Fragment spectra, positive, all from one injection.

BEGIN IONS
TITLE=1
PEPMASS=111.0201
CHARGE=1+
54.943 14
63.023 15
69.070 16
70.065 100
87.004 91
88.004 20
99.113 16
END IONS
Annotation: No confident match or formula. It comes off at 648 s.

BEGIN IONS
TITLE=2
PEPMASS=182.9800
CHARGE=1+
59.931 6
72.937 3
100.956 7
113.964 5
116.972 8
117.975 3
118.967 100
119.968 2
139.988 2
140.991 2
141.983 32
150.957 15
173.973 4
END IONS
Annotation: Likely inorganic or metal-containing ion. Confidence 0.80. It comes off at 650 s.

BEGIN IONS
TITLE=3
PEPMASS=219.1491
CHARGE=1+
70.026 2
72.092 1
88.865 2
88.871 2
134.096 3 C9H12N+ (loss of C4H7NO)
139.150 2
148.112 23 C10H14N+ (loss of C3H5NO)
155.934 2
156.834 2
160.112 3 C11H14N+ (loss of C2H5NO)
162.128 3 C11H16N+ (loss of C2H3NO)
174.127 9 C12H16N+ (loss of CH3NO)
176.144 3 C12H18N+ (loss of HNCO)
219.149 100 C13H19N2O+ (precursor)
END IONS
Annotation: Ion C13H19N2O+, likely [M+H]+ of C13H18N2O; structure open. Confidence 0.81. It comes off at 650 s.

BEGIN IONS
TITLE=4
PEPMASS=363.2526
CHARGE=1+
57.070 100 C4H9+
106.867 5
149.023 83 C8H5O3+
END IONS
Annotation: [M+H]+ of C22H34O4; probably Diheptyl phthalate, CCCCCCCOC(=O)c1ccccc1C(=O)OCCCCCCC or a near isomer. Confidence 0.80. It comes off at 650 s.
Chance of each structure for C22H34O4 [M+H]+: 30% Diisoheptyl phthalate, CC(C)CCCCOC(=O)c1ccccc1C(=O)OCCCCC(C)C; 18% Diheptyl phthalate, CCCCCCCOC(=O)c1ccccc1C(=O)OCCCCCCC; 52% not listed

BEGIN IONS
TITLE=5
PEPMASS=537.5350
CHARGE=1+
52.987 2
140.826 2
202.936 3
281.295 27 C18H37N2+
282.278 100 C18H36NO+
283.282 12
299.305 31 C18H39N2O+
END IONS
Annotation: [M+H]+ of C34H68N2O2; a weak lead is N-[2-(hexadecanoylamino)ethyl]hexadecanamide, CCCCCCCCCCCCCCCC(=O)NCCNC(=O)CCCCCCCCCCCCCCC or something close to it. Confidence 0.51. It comes off at 652 s.
Chance of each structure for C34H68N2O2 [M+H]+: 40% N-[2-(hexadecanoylamino)ethyl]hexadecanamide, CCCCCCCCCCCCCCCC(=O)NCCNC(=O)CCCCCCCCCCCCCCC; 60% not listed

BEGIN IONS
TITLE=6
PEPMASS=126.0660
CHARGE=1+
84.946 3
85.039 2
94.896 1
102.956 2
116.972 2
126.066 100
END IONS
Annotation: Tentative composition C5H8N3O+. It comes off at 652 s.

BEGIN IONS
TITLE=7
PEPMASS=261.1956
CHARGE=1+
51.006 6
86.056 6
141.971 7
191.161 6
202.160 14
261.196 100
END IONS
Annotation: Tentative composition C16H25N2O+. It comes off at 653 s.

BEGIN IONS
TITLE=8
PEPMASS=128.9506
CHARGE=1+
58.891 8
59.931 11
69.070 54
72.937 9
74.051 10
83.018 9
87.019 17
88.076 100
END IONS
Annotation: Not annotated. It comes off at 654 s.

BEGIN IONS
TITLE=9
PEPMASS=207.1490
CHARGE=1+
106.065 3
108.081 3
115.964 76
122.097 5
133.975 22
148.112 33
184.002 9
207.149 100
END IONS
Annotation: Tentative composition C12H19N2O+. It comes off at 658 s.

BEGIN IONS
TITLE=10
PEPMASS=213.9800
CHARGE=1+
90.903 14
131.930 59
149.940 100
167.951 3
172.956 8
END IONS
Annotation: Likely inorganic or metal-containing ion. Confidence 0.80. It comes off at 659 s.

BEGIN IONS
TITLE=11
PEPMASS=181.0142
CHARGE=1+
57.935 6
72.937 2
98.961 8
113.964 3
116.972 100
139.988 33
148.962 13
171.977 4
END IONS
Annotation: Likely inorganic or metal-containing ion. Confidence 0.80. It comes off at 660 s.

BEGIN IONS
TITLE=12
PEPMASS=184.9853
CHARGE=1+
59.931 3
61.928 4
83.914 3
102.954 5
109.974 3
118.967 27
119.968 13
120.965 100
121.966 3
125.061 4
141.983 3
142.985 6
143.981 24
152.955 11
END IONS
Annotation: Likely inorganic or metal-containing ion. Confidence 0.80. It comes off at 662 s.

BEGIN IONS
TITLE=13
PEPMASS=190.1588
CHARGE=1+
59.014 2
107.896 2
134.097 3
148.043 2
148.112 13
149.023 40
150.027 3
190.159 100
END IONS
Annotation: Composition C13H20N+; not identified further. This scan alone may not settle the call. It comes off at 663 s.

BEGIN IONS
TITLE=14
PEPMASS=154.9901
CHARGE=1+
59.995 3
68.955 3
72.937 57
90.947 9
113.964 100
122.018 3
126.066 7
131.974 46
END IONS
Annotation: Likely inorganic or metal-containing ion. Confidence 0.80. It comes off at 663 s.

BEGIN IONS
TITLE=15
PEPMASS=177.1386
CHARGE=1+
50.007 1
68.967 1
111.968 1
121.089 1
134.096 17 C9H12N+ (loss of C2H5N)
135.926 2
136.112 1 C9H14N+ (loss of C2H3N)
153.936 2
177.138 100 C11H17N2+ (precursor)
END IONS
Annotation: Ion C11H17N2+, likely [M+H]+ of C11H16N2; structure open. Confidence 0.82. It comes off at 664 s.
Chance of each structure for C11H16N2 [M+H]+: 8% 1-(3-Methylphenyl)piperazine, Cc1cccc(N2CCNCC2)c1; 8% Ortho-Methylphenylpiperazine, Cc1ccccc1N1CCNCC1; 5% 1-(4-methylphenyl)piperazine, Cc1ccc(N2CCNCC2)cc1; 79% not listed

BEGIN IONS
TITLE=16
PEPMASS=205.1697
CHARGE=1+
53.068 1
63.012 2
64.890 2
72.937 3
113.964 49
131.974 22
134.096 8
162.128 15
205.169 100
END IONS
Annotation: Tentative composition C13H21N2+. The call may need more than this one scan. It comes off at 669 s.

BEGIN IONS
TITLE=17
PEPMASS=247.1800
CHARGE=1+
63.928 5
77.075 5
77.080 7
176.143 7 C12H18N+ (loss of C3H5NO)
188.143 26 C13H18N+ (loss of C2H5NO)
191.061 7
247.180 100 C15H23N2O+ (precursor)
END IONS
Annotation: Ion C15H23N2O+, likely [M+H]+ of C15H22N2O; structure open. Confidence 0.77. It comes off at 669 s.

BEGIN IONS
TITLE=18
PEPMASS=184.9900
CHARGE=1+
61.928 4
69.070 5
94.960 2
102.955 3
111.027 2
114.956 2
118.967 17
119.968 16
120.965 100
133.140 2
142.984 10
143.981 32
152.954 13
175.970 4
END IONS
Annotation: Likely inorganic or metal-containing ion. Confidence 0.80. It comes off at 672 s.

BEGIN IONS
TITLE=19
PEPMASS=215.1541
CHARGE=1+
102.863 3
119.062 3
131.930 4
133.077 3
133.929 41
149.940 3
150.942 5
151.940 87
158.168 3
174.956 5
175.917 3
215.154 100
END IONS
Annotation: Likely inorganic or metal-containing ion. Confidence 0.80. It comes off at 672 s.

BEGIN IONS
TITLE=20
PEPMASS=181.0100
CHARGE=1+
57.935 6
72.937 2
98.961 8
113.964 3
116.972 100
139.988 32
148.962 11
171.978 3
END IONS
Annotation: Likely inorganic or metal-containing ion. Confidence 0.80. It comes off at 672 s.

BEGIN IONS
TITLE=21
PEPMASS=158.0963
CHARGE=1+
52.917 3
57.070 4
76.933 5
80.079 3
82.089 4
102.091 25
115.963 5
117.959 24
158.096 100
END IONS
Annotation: Likely inorganic or metal-containing ion. This scan alone may not settle the call. Confidence 0.78. It comes off at 674 s.

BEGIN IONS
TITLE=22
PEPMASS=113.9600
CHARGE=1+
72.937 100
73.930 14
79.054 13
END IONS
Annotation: Likely inorganic or metal-containing ion. This scan alone may not settle the call. Confidence 0.78. It comes off at 677 s.

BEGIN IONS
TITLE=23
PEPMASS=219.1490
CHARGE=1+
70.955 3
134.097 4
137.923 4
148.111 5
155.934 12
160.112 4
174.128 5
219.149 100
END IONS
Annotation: Tentative composition C13H19N2O+. It comes off at 681 s.

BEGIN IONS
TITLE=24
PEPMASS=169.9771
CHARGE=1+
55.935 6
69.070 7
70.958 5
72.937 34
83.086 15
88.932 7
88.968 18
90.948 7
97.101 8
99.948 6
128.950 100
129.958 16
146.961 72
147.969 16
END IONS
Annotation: Likely inorganic or metal-containing ion. Confidence 0.80. It comes off at 681 s.

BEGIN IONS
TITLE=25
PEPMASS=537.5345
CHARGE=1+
138.965 4
201.005 4
281.295 26 C18H37N2+
282.278 100 C18H36NO+
283.282 9
299.306 18 C18H39N2O+
331.970 5
350.859 4
END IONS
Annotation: [M+H]+ of C34H68N2O2; a weak lead is N-[2-(hexadecanoylamino)ethyl]hexadecanamide, CCCCCCCCCCCCCCCC(=O)NCCNC(=O)CCCCCCCCCCCCCCC or something close to it. Confidence 0.51. It comes off at 683 s.
Chance of each structure for C34H68N2O2 [M+H]+: 39% N-[2-(hexadecanoylamino)ethyl]hexadecanamide, CCCCCCCCCCCCCCCC(=O)NCCNC(=O)CCCCCCCCCCCCCCC; 61% not listed

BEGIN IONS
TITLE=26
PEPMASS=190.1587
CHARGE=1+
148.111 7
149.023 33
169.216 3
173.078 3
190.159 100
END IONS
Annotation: Composition C13H20N+; not identified further. This scan alone may not settle the call. It comes off at 684 s.

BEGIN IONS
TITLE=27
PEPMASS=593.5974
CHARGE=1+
96.984 2
309.325 32 C20H41N2+
310.309 100 C20H40NO+
311.313 11
327.337 19 C20H43N2O+
368.280 3
390.864 2
391.698 2
478.489 3
497.251 3
END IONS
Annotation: [M+H]+ of C38H76N2O2; a weak lead is CCCCCCCCCCCCCCCCCC(=O)NCCNC(=O)CCCCCCCCCCCCCCCCC or something close to it. Confidence 0.52. It comes off at 685 s.
Chance of each structure for C38H76N2O2 [M+H]+: 44% CCCCCCCCCCCCCCCCCC(=O)NCCNC(=O)CCCCCCCCCCCCCCCCC; 56% not listed

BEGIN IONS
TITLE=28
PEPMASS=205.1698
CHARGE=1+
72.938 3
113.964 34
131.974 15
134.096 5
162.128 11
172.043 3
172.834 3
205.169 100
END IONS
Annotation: Tentative composition C13H21N2+. The call may need more than this one scan. It comes off at 689 s.

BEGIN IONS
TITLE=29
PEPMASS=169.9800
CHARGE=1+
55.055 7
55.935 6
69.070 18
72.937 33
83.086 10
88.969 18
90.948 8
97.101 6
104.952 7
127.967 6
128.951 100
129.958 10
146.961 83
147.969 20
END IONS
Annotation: Likely inorganic or metal-containing ion. Confidence 0.80. It comes off at 692 s.

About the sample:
Mass spectrometer: Q Exactive
Run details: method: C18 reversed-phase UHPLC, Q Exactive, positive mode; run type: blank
Study: SEED - Rat Cecum
Tags: SEED, CMI, rat, cecum
